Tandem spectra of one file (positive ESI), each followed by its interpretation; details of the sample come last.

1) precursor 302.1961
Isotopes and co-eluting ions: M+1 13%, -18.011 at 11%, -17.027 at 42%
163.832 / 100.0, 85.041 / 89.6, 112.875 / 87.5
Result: Best ion formula, uncertain: C15H28NO5+. A better scan would help confirm this. Much of the strong signal is not assigned to this ion. Observed at 18.0 min. CE 30.

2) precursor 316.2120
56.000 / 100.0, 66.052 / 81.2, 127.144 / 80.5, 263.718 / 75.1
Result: Composition C16H30NO5+; not identified further. A better scan would help confirm this. Much of the strong signal is not assigned to this ion. The spectrum may be mixed. Observed at 18.0 min. CE 30.

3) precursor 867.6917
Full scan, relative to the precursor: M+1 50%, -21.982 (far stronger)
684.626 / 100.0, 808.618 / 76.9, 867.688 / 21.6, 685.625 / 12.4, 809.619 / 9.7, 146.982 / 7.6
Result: Probably SM 43:1;O3, C48H97N2O7P, as [M+Na]+. Estimated probability 0.79. Observed at 18.0 min. CE 30.
Fragment ions: m/z 146.982 C2H5NaO4P+; m/z 808.618 C45H88NNaO7P+ loss of C3H9N; m/z 867.688 C48H97N2NaO7P+ precursor

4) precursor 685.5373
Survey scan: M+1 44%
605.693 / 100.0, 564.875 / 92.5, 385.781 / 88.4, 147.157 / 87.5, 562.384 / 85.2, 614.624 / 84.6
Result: Likely inorganic or metal-containing ion. Estimated probability 0.65. Observed at 17.9 min. CE 30.

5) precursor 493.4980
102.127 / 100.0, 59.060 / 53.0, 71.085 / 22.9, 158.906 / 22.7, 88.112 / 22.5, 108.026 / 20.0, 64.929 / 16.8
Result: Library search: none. Formula: undetermined. Small ions: 102.127 C6H16N+, 88.112 C5H14N+, 71.085 C5H11+, 59.060 C2H7N2+. The spectrum may be mixed. Observed at 18.0 min. CE 30.

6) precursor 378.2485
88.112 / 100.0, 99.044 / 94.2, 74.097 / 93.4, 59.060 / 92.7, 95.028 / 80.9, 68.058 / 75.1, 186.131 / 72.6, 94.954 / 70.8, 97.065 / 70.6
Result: Best ion formula, uncertain: C18H36NO7+. A better scan would help confirm this. Much of the strong signal is not assigned to this ion. The spectrum may be mixed. Observed at 18.0 min. CE 30.

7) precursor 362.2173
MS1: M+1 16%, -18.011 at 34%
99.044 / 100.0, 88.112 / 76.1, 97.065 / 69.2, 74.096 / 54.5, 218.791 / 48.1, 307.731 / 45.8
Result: Best ion formula, uncertain: C17H32NO7+. A better scan would help confirm this. Estimated probability 0.79. Observed at 18.0 min. CE 30.
Fragment ions: m/z 97.065 C6H9O+; m/z 99.044 C5H7O2+

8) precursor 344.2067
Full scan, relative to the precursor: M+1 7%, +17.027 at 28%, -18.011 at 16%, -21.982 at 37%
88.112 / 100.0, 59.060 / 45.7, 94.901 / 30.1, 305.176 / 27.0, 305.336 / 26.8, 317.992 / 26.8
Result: Best ion formula, uncertain: C17H30NO6+. This ion alone may not settle the call. Much of the strong signal is not assigned to this ion. Observed at 18.0 min. CE 30.

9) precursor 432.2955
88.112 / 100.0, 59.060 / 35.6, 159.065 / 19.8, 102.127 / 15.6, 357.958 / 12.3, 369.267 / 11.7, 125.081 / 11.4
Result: Best ion formula, uncertain: C22H42NO7+. A better scan would help confirm this. Estimated probability 0.88. The spectrum may be mixed. Observed at 18.0 min. CE 30.
Fragment ions: m/z 88.112 C5H14N+; m/z 102.127 C6H16N+; m/z 159.065 C7H11O4+

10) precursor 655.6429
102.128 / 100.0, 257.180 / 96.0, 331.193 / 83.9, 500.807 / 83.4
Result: Best ion formula, uncertain: C41H84NO4+. The selected precursor is its M+1 isotope peak. The spectrum may be mixed. Observed at 17.9 min. CE 30.

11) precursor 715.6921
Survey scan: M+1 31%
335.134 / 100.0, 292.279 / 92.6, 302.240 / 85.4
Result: Best ion formula, uncertain: C43H91N2O5+. A better scan would help confirm this. Observed at 18.0 min. CE 30.

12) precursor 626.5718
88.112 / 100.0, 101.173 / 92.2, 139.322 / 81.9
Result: Composition C38H76NO5+; not identified further. A better scan would help confirm this. Much of the strong signal is not assigned to this ion. The spectrum may be mixed. Observed at 18.0 min. CE 30.

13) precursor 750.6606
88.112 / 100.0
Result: Best ion formula, uncertain: C46H88NO6+. A better scan would help confirm this. Estimated probability 0.69. The spectrum may be mixed. Observed at 17.9 min. CE 30.

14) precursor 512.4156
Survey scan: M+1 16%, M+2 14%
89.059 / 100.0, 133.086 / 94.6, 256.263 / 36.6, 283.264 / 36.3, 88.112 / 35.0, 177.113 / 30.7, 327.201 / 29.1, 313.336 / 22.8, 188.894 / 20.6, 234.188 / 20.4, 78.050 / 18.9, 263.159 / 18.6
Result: Best ion formula, uncertain: C26H58NO8+. Class: Organooxygen compounds. Estimated probability 0.89. Observed at 18.0 min. CE 30.
Fragment ions: m/z 89.059 C4H9O2+; m/z 133.086 C6H13O3+; m/z 256.263 C16H34NO+; m/z 327.201 C14H31O8+ loss of C12H27N

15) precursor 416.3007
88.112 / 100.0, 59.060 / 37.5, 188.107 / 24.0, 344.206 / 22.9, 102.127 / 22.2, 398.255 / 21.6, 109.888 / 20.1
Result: Best ion formula, uncertain: C22H42NO6+. A better scan would help confirm this. Estimated probability 0.77. The spectrum may be mixed. Observed at 18.0 min. CE 30.
Fragment ions: m/z 88.112 C5H14N+; m/z 102.127 C6H16N+; m/z 188.107 C12H14NO+; m/z 344.206 C17H30NO6+ loss of C5H12

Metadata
Organism or sample type: Caenorhabditis elegans
Instrument: Thermo Orbitrap ID-X Tribrid
Medium: NGM plates with OP50, 51 mM NaCl
Method: positive mode lipidomics, C18
Time: day 1 adult
Material: whole worms (day 1 adults)
Genotype: wild type
Sample metadata: sample source: C.Elegans tissue
Project: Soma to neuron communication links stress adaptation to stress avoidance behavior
